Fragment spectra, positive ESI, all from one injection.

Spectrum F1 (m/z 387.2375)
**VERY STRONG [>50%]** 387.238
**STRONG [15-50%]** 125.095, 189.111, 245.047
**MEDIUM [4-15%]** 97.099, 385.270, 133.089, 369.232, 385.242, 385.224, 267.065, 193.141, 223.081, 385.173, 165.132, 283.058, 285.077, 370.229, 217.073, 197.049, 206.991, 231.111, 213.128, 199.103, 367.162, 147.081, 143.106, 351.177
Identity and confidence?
Ion formula C20H35O7+; adduct and structure open. A better scan would help confirm this. tR 242 s.

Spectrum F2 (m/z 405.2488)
**VERY STRONG [>50%]** 387.238 [C20H35O7+ (loss of H2O)]
**STRONG [15-50%]** 245.135, 214.121, 217.142 [C11H21O4+], 388.245, 227.131, 125.096 [C8H13O+], 171.101 [C9H15O3+], 369.225 [C20H33O6+ (loss of 2 H2O)], 97.101 [C7H13+]
**MEDIUM [4-15%]** 189.116, 153.089, 135.079 [C9H11O+], 215.123, 166.082, 403.214, 389.246, 172.100, 248.015, 370.235, 88.074, 229.138, 345.064
**WEAK [<4%]** 85.064, 240.047, 99.080, 265.146, 319.120
Which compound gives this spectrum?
Tentative composition C20H37O8+. tR 242 s.

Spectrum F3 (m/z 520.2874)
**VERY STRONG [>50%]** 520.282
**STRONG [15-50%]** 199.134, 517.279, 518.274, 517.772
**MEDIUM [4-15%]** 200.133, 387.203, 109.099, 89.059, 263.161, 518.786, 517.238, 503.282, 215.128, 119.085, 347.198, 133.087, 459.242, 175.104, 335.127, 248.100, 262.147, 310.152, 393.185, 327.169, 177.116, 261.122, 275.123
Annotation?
Low-mass fragments fit 119.085 C9H11+, 89.059 C4H9O2+. Often a marker: 89.059 (polyethylene glycol unit); isomers are possible. No formula scored well. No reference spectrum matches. tR 246 s.

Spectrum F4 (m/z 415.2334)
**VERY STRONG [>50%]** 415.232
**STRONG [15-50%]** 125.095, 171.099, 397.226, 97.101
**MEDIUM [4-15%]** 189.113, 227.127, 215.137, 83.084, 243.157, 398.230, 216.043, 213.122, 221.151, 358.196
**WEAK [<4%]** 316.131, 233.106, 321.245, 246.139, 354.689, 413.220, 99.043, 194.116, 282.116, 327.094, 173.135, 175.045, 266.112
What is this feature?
Tentative composition C21H35O8+. Another ion of the same compound would help confirm this. tR 247 s.

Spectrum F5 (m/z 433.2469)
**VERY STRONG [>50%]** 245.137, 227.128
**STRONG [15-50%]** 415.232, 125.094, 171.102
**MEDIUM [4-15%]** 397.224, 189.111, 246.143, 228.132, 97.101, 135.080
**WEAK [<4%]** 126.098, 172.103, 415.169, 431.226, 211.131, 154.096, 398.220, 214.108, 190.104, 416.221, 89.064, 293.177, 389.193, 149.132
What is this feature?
Neutral losses: 2 H2O to 397.224. Low-mass fragments fit 97.101 C7H13+. No formula scored well. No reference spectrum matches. tR 247 s.

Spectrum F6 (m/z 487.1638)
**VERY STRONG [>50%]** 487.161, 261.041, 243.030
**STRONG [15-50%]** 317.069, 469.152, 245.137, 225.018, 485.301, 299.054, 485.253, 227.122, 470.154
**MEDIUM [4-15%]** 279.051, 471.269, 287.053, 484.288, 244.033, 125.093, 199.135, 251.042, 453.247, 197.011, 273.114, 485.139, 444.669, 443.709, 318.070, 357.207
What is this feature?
Neutral losses: H2O to 469.152. Tentative formulas, best first: C23H27N4O6S+ (score 0.17, explains 72%). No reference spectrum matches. tR 247 s.

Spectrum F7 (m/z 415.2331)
**VERY STRONG [>50%]** 415.233 [C21H35O8+ precursor]
**STRONG [15-50%]** 125.096 [C8H13O+]
**MEDIUM [4-15%]** 189.111 [C9H17O4+], 227.127 [C12H19O4+], 171.102, 97.099
**WEAK [<4%]** 83.085 [C6H11+], 107.084, 245.138 [C12H21O5+], 397.227, 228.131, 81.068, 413.244, 151.077, 153.087, 398.223, 101.058, 135.076, 79.054 [C6H7+], 223.134, 413.202, 167.069 [C9H11O3+], 111.080 [C7H11O+], 284.126, 126.103, 153.126, 215.130, 367.181
Best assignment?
Tentative composition C21H35O8+. tR 247 s.

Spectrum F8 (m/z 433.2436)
**VERY STRONG [>50%]** 245.137 [C12H21O5+], 227.127 [C12H19O4+], 415.233
**STRONG [15-50%]** 189.112 [C9H17O4+], 397.221 [C21H33O7+ (loss of 2 H2O)], 171.100, 125.096 [C8H13O+]
**MEDIUM [4-15%]** 246.141, 228.132, 416.236, 97.099
**WEAK [<4%]** 398.224, 431.248, 126.098, 153.089
Annotation?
Tentative composition C21H37O9+. A better scan would help confirm this. tR 248 s.

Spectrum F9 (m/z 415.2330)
**VERY STRONG [>50%]** 415.233 [C21H35O8+ precursor]
**STRONG [15-50%]** 189.111 [C9H17O4+]
**MEDIUM [4-15%]** 227.126 [C12H19O4+], 125.095 [C8H13O+], 171.102 [C9H15O3+], 97.100, 397.221 [C21H33O7+ (loss of H2O)]
**WEAK [<4%]** 223.130, 245.140, 209.153 [C13H21O2+], 321.054, 321.071, 413.245, 183.100, 153.094, 351.208, 397.273, 393.671, 143.107 [C8H15O2+], 81.071 [C6H9+], 173.089, 133.084, 317.168, 228.123, 243.155, 413.113, 309.236, 98.107
Best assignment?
Tentative composition C21H35O8+. tR 248 s.

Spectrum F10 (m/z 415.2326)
**VERY STRONG [>50%]** 415.232 [C21H35O8+ precursor]
**STRONG [15-50%]** 227.127 [C12H19O4+], 125.095 [C8H13O+]
**MEDIUM [4-15%]** 171.101 [C9H15O3+], 189.111 [C9H17O4+], 397.225, 97.101 [C7H13+], 413.210
**WEAK [<4%]** 83.086 [C6H11+], 143.106 [C8H15O2+], 245.135, 231.095, 395.249, 413.300, 115.036, 117.069 [C9H9+], 257.885, 79.052, 81.033 [C5H5O+], 107.047, 242.109, 359.194, 363.245, 189.043, 341.192, 286.119, 377.234, 383.161
What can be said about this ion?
Tentative composition C21H35O8+. tR 251 s.

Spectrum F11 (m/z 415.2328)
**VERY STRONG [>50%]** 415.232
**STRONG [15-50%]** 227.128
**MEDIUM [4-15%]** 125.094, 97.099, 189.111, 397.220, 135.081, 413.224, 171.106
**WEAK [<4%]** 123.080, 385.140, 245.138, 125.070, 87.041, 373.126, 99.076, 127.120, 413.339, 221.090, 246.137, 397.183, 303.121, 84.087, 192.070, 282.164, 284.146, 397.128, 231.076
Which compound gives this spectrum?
Ion formula C21H35O8+; adduct and structure open. Another ion of the same compound would help confirm this. tR 252 s.

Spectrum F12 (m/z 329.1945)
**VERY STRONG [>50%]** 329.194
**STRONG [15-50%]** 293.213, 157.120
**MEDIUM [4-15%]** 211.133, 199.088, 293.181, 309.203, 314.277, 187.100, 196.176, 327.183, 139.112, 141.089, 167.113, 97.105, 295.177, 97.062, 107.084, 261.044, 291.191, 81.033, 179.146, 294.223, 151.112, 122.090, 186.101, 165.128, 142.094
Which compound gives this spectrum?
Tentative composition C17H29O6+. The call may need more than this one scan. tR 256 s.

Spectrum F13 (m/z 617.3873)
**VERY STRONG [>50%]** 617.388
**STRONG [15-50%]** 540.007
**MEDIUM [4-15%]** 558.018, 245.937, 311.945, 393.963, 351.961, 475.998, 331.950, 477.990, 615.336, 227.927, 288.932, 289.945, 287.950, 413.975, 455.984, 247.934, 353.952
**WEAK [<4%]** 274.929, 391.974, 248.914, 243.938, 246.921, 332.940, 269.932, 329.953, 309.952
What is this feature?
Tentative composition C30H58NaO11+. A better scan would help confirm this. tR 256 s.

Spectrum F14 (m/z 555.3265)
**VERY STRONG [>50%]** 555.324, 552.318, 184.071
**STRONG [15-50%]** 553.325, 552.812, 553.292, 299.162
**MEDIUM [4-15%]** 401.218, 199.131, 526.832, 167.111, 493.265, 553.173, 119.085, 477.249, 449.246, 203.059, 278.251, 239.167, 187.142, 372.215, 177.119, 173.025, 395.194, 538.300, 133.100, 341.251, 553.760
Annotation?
Low-mass fragments fit 133.100 C10H13+, 119.085 C9H11+. No formula scored well. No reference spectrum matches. tR 260 s.

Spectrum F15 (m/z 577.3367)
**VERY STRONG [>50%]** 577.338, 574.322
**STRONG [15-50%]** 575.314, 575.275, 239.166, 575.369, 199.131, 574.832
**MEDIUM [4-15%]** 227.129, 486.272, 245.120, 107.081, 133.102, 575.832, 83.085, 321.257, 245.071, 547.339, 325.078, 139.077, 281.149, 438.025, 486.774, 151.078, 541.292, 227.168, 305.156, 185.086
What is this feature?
Tentative composition C32H49O9+. A better scan would help confirm this. tR 261 s.

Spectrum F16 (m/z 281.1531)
**VERY STRONG [>50%]** 281.152 [C19H21O2+ precursor], 211.074 [C14H11O2+ (loss of C5H10)]
**STRONG [15-50%]** 133.064 [C9H9O+], 107.048 [C7H7O+], 187.112, 213.092, 225.092
**MEDIUM [4-15%]** 239.105 [C16H15O2+ (loss of C3H6)], 117.064, 123.041, 199.074 [C13H11O2+ (loss of C6H10)], 212.079, 147.080 [C10H11O+], 171.118, 131.085 [C10H11+], 135.080 [C9H11O+], 197.062, 165.069 [C13H9+], 171.091, 129.067, 134.067, 185.094, 159.077, 130.078
**WEAK [<4%]** 155.092, 157.065 [C11H9O+], 145.063 [C10H9O+], 211.110 [C15H15O+ (loss of C4H6O)]
What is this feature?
Ion C19H21O2+, likely [M+H]+ of C19H20O2; structure open. tR 263 s.
Candidates for C19H20O2 [M+H]+, with the chance of each: Oc1ccc2cc1Oc1ccc(cc1)CCCC=CCC2 30% | none of these 70%

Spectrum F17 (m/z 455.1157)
**VERY STRONG [>50%]** 285.020 [C10H10ClN4O2S+], 156.011 [C6H6NO2S+]
**STRONG [15-50%]** 287.019, 455.112 [C19H24ClN4O5S+ precursor], 130.013 [C4H4NO4+], 282.099 [C13H17ClN3O2+]
**MEDIUM [4-15%]** 300.116 [C16H18N3OS+], 453.258, 326.103, 452.263, 284.095, 286.026, 283.103, 157.015, 132.014, 301.083, 199.129, 278.139 [C15H20NO4+], 452.317, 151.072, 253.174, 108.044 [C6H6NO+], 267.133 [C13H19N2O4+], 449.702, 439.098, 437.116, 302.102 [C16H16NO5+], 170.070 [C10H8N3+]
What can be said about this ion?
Ion C19H24ClN4O5S+, likely [M+H]+ of C19H23ClN4O5S; structure open. tR 263 s.
Candidates for C19H23ClN4O5S [M+H]+, with the chance of each: O=C(O)CCCCCCCC(=O)Nc1ccc(S(=O)(=O)Nc2ccc(Cl)nn2)cc1 (in silico) 18% | none of these 82%

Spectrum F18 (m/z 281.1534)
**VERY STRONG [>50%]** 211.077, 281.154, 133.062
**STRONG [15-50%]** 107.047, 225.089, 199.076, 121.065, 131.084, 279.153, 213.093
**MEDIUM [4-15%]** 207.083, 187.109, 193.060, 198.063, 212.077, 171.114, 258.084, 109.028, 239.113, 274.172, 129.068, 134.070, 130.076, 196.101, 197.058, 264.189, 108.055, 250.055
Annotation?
Tentative composition C19H21O2+. tR 264 s.

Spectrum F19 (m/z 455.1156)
**VERY STRONG [>50%]** 285.020 [C10H10ClN4O2S+]
**STRONG [15-50%]** 455.117 [C19H24ClN4O5S+ precursor], 156.012 [C6H6NO2S+], 282.100 [C13H17ClN3O2+], 287.017 [C9H8ClN4O5+], 326.103
**MEDIUM [4-15%]** 130.017, 300.107, 157.123, 157.017, 286.023, 132.010 [C4H6NO2S+], 453.256, 92.048 [C6H6N+], 108.044 [C6H6NO+], 439.227, 439.287, 453.156, 453.210
**WEAK [<4%]** 435.309, 158.122, 232.136, 278.139, 284.103, 234.144, 437.101, 215.130, 283.109
Annotation?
Ion C19H24ClN4O5S+, likely [M+H]+ of C19H23ClN4O5S; structure open. tR 265 s.
Candidates for C19H23ClN4O5S [M+H]+, with the chance of each: O=C(O)CCCCCCCC(=O)Nc1ccc(S(=O)(=O)Nc2ccc(Cl)nn2)cc1 (in silico) 18% | none of these 82%
